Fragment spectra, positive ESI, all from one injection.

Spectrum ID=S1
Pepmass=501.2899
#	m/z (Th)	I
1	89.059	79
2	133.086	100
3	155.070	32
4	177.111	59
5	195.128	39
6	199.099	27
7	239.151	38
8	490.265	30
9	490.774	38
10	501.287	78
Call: Fragments with one fitting formula: 89.059 C4H9O2+. Retention time: 3.3 min.

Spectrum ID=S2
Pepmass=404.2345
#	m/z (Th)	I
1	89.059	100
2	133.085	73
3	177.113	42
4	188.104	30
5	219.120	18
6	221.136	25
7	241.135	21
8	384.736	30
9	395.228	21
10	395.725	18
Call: Fragments with one fitting formula: 89.059 C4H9O2+. Retention time: 3.3 min.

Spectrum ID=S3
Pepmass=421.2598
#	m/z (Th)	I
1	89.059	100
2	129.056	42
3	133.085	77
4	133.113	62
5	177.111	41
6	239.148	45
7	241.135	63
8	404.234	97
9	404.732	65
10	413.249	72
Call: Ion formula probably C25H33N4O2+. Retention time: 3.3 min.

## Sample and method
Source: Homo sapiens
Mass spectrometer: maXis
Clinical group: healthy
Method: C18 positive ESI, maXis Q-TOF
Material: skin swab, Armpit
Time: week 8
Treatment: personal products resumed
Dataset: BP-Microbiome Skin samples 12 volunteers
